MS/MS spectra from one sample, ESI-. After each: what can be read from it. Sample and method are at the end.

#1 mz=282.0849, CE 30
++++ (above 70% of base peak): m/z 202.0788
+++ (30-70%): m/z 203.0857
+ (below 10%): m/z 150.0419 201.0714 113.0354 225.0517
Tentative composition C10H12N5O5-. Some main peaks are unassigned, so the spectrum may be mixed. Observed at 4.5 min.

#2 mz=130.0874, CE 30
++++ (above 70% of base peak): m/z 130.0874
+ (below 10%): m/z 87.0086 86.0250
Tentative composition C6H12NO2-. Observed at 4.5 min.

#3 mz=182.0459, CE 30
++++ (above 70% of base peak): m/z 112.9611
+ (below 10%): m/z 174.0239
Tentative composition C8H8NO4-. This ion alone may not settle the call. Some main peaks are unassigned, so the spectrum may be mixed. Observed at 4.6 min.

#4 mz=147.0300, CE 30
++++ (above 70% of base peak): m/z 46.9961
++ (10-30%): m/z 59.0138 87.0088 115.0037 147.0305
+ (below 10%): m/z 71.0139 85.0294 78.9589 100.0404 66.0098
Tentative composition C5H7O5-. Some main peaks are unassigned, so the spectrum may be mixed. Observed at 4.6 min.

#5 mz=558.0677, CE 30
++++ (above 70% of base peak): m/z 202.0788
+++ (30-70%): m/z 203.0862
Candidate ion formulas, none certain: C28H16NO12- (score 0.57, explains 85%). Top candidate: [M-H]- of C28H17NO12. Observed at 4.6 min.

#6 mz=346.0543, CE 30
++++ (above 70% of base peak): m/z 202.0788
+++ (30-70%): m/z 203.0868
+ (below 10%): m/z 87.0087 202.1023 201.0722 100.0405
Candidate ion formulas, none certain: C20H12NO3S- (score 0.50, explains 67%). Top candidate: [M-H]- of C20H13NO3S. Low-mass fragments fit 87.0087 C3H3O3-. The spectrum may be mixed. Observed at 4.6 min.

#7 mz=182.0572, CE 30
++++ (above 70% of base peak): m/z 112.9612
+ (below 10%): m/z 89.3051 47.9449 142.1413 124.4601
Tentative composition C7H8N3O3-. This ion alone may not settle the call. Some main peaks are unassigned, so the spectrum may be mixed. Observed at 4.6 min.

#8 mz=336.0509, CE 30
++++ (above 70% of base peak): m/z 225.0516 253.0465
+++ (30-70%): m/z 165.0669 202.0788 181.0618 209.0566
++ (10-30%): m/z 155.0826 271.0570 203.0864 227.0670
Candidate ion formulas, none certain: C10H14N3O8S- (score 0.87, explains 89%). Top candidate: [M-H]- of C10H15N3O8S. If C10H14N3O8S-: main product ions: 271.0570 C10H11N2O7-, 253.0465 C10H9N2O6-, 227.0670 C9H11N2O5-, 225.0516 C9H9N2O5-, 209.0566 C9H9N2O4-, 181.0618 C8H9N2O3-, 165.0669 C8H9N2O2-, 155.0826 C7H11N2O2-. Observed at 4.6 min.

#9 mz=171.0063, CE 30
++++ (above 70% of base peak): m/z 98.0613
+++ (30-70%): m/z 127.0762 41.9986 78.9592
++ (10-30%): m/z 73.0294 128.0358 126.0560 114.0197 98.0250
Likely formula C3H9O6P ([M-H]-, ion C3H8O6P-). Some main peaks are unassigned, so the spectrum may be mixed. The spectrum may be mixed. Observed at 4.6 min.

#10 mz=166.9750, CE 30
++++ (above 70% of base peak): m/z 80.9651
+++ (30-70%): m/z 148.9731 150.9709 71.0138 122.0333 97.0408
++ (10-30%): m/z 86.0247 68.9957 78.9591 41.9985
Low-mass fragments fit 71.0138 C3H3O2-. The spectrum may be mixed. Observed at 4.6 min.

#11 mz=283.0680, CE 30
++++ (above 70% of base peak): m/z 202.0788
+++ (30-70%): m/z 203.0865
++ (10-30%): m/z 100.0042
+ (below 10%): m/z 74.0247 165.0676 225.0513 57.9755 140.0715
Low-mass fragments fit 100.0042 C3H2NO3-, 74.0247 C2H4NO2-. The spectrum may be mixed. Observed at 4.6 min.

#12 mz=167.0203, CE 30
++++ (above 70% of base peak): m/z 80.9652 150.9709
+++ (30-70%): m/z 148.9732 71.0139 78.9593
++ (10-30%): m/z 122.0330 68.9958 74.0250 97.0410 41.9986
Reads as inorganic or metal-containing ion. This scan alone may not settle the call. Confidence 0.77. Observed at 4.6 min.

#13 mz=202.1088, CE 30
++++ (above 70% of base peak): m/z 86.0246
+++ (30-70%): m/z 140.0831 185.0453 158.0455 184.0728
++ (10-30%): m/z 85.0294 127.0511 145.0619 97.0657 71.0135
Tentative composition C9H16NO4-. Confidence 0.63. Observed at 4.6 min.
Peaks: 71.0135 C3H3O2-; 85.0294 C4H5O2-; 86.0246 C3H4NO2-; 97.0657 C6H9O-; 158.0455 C6H8NO4- (loss of C3H8)

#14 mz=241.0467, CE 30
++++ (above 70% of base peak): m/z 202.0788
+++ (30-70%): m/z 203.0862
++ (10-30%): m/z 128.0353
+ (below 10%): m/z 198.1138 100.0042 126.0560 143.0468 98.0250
Ion formula C9H9N2O6-; adduct and structure open. This scan alone may not settle the call. Some main peaks are unassigned, so the spectrum may be mixed. Observed at 4.6 min.

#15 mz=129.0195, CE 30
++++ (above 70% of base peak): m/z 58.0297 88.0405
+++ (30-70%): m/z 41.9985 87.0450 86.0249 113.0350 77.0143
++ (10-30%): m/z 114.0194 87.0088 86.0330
Ion formula C5H5O4-; adduct and structure open. This scan alone may not settle the call. Some main peaks are unassigned, so the spectrum may be mixed. Observed at 4.6 min.

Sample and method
Acquired on: Thermo Orbitrap Exploris 120
This injection: run type: pooled QC; chromatography: HILIC; ACQUITY UPLC BEH Amide (150 x 2.1 mm, 1.7 μm); material: Tumor cells
Project: Comparative Untargeted Metabolomics of TIGAR-Knockout and Control HT29 CL.16E Cells
Accession: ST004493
